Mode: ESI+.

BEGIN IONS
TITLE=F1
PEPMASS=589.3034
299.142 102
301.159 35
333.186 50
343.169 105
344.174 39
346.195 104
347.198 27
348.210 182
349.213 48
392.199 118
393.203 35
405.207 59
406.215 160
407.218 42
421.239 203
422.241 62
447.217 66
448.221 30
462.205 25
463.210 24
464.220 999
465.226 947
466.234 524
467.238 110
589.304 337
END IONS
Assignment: Likely formula C33H40N4O6 ([M+H]+, ion C33H41N4O6+). Class: Tetrapyrroles and derivatives. Confidence 0.87. Observed at 4.9 min.
Fragment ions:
  333.186 C23H25O2+
  346.195 C22H24N3O+
  348.210 C22H26N3O+
  392.199 C23H26N3O3+
  406.215 C24H28N3O3+
  447.217 C28H31O5+
  464.220 C26H30N3O5+
  465.226 C28H33O6+
  466.234 C26H32N3O5+
  589.304 C33H41N4O6+ (precursor)
Candidates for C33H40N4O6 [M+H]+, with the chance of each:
  CC=C1C(=CC2=NC(=Cc3[nH]c(CC4NC(=O)C(CC)=C4C)c(C)c3CCC(=O)O)C(CCC(=O)O)=C2C)NC(=O)C1C (in silico): 13%
  something else: 87%

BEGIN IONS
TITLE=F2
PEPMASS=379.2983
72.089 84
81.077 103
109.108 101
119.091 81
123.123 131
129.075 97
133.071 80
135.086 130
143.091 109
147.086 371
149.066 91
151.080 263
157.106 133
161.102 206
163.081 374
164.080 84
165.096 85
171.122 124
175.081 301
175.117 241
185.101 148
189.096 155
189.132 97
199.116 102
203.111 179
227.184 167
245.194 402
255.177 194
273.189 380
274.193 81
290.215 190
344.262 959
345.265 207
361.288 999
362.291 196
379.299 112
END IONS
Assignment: Ion formula probably C22H39N2O3+. A better scan would help confirm this. Much of the strong signal is not assigned to this ion. Observed at 5.0 min.

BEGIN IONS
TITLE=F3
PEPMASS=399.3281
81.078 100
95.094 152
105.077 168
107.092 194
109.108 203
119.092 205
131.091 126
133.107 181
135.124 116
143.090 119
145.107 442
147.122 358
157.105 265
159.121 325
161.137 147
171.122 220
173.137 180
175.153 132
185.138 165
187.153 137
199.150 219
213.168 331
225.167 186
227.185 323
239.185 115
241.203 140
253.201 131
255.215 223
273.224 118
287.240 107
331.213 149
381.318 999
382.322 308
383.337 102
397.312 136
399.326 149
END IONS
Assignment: The ion is C27H43O2+. A better scan would help confirm this. Much of the strong signal is not assigned to this ion. Observed at 4.9 min.

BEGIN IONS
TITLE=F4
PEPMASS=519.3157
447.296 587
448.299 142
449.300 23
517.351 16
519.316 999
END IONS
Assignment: Likely formula C24H48O10 ([M+Na]+, ion C24H48NaO10+). Class: Carboxylic acids and derivatives. Confidence 0.85. Observed at 5.2 min.
Candidates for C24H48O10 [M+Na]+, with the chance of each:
  CC(O)COC(C)COC(C)COC(C)COC(C)COC(C)COC(C)COCCC(=O)O: 22%
  CC(O)COC(C)COC(C)COC(C)COC(C)COC(C)COC(C)COC(C)C(=O)O (in silico): 4%
  CCCCCCCOCCOCCOCCOCCOCCOCCOCCOCCC(=O)O: 3%
  CC(CO)OCC(C)OCC(C)OCC(C)OCC(C)OCC(C)OCC(C)OCCC(=O)O (in silico): 3%
  something else: 68%

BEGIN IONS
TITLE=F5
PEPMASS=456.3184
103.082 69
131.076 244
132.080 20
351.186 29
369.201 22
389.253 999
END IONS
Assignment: Likely formula C21H42O9 ([M+NH4]+, ion C21H46NO9+). A better scan would help confirm this. Confidence 0.72. Observed at 4.8 min.

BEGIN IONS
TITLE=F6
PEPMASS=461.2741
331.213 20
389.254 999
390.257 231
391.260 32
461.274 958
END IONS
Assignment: Likely formula C21H42O9 ([M+Na]+, ion C21H42NaO9+). Confidence 0.78. Observed at 4.8 min.
Candidates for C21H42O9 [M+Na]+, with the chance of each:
  CC(O)COC(C)COC(C)COC(C)COC(C)COC(C)COCCC(=O)O: 24%
  CC(O)COC(C)COC(C)COC(C)COC(C)COC(C)COC(C)C(=O)O (in silico): 11%
  something else: 65%

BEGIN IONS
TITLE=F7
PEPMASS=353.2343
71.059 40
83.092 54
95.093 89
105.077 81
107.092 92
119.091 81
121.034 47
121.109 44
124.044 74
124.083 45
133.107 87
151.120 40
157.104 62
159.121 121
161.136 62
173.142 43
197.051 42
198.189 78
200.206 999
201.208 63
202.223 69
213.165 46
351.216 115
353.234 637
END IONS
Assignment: The ion is C20H33O5+. A better scan would help confirm this. Much of the strong signal is not assigned to this ion. Observed at 4.9 min.

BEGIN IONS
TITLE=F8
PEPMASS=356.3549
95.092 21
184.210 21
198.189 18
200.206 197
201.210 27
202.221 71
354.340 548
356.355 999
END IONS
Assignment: Ion formula probably C22H46NO2+. A better scan would help confirm this. Observed at 4.9 min.

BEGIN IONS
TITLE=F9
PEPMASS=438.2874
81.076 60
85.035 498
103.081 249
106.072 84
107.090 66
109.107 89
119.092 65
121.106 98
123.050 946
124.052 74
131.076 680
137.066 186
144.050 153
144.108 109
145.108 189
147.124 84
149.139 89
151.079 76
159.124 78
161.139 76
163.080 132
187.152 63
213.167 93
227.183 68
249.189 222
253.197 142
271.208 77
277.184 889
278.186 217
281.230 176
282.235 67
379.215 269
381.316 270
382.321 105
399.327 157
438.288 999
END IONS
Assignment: Ion formula probably C24H40NO6+. A better scan would help confirm this. Much of the strong signal is not assigned to this ion. Observed at 4.8 min.

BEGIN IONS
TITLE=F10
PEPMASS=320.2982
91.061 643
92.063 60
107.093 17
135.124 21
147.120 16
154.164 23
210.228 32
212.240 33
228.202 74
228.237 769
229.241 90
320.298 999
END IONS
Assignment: The ion is C21H38NO+. A better scan would help confirm this. Much of the strong signal is not assigned to this ion. Observed at 4.9 min.

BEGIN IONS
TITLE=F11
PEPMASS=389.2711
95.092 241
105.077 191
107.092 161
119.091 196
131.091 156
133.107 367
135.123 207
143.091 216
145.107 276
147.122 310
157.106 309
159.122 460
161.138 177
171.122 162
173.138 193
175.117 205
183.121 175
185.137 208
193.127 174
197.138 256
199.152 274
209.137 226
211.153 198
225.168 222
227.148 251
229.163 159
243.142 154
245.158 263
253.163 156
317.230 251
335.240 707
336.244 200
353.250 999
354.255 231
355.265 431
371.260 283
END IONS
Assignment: [M+H-H2O]+ of C24H38O5; a weak lead is CC(CCC(=O)O)C1CCC2C3C(=O)C(O)C4CC(O)CCC4(C)C3CCC12C or something close to it. Much of the strong signal is not assigned to this ion. Observed at 5.1 min.

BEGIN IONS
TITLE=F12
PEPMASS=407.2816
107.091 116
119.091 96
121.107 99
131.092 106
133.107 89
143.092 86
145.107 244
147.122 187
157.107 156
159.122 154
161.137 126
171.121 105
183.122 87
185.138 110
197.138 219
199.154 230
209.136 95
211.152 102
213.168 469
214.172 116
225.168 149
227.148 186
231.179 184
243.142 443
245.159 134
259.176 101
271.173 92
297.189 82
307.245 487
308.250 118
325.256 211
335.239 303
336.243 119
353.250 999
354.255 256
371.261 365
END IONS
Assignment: The ion is C24H39O5+. A better scan would help confirm this. Much of the strong signal is not assigned to this ion. Observed at 5.1 min.

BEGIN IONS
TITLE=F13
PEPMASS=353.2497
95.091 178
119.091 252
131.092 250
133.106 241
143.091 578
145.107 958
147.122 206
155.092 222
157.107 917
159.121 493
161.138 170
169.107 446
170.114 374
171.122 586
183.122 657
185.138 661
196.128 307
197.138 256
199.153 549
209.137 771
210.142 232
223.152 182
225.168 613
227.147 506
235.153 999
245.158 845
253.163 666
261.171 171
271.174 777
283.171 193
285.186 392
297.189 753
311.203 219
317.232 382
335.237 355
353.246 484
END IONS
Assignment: Ion formula probably C24H33O2+. A better scan would help confirm this. Much of the strong signal is not assigned to this ion. Observed at 5.1 min.

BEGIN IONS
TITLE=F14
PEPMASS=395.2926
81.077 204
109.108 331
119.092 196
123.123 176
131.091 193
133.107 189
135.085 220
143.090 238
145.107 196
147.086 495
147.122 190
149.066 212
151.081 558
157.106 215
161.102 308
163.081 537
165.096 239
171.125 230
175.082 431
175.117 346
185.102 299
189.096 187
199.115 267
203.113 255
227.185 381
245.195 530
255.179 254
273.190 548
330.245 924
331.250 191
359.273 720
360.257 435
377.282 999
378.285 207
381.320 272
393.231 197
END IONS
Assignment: The ion is C22H39N2O4+. A better scan would help confirm this. Much of the strong signal is not assigned to this ion. Observed at 4.9 min.

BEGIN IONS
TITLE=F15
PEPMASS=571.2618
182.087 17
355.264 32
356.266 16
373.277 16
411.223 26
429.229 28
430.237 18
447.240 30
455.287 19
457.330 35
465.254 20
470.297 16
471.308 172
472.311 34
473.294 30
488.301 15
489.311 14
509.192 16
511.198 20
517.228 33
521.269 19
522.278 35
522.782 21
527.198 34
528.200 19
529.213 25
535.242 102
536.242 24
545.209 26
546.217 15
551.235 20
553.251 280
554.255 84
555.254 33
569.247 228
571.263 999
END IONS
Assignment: Losses from the precursor: H2O to 553.251, 2 H2O to 535.242, 3 H2O to 517.228. Observed at 5.0 min.

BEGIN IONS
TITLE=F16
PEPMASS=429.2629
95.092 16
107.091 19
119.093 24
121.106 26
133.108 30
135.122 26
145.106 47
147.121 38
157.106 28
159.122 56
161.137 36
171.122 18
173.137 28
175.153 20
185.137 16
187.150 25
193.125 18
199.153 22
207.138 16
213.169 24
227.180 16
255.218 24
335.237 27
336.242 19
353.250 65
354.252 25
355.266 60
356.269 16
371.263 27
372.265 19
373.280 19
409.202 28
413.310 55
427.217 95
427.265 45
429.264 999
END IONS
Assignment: The ion is C24H38NaO5+. A better scan would help confirm this. Observed at 5.1 min.

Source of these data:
Sample origin: Mus musculus
Mass spectrometer: impact
Study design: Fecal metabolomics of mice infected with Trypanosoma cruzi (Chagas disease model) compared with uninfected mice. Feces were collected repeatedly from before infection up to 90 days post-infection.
Sample: time: day 14 post-infection; health: Chagas disease (infected); method: LC-MS C18 positive ESI, maXis Impact; material: feces; treatment: Trypanosoma cruzi infection (CL+Luc); infection phase: post; extract: 50% methanol; latitude and longitude as deposited: 32.84 N, 117.26 W
MassIVE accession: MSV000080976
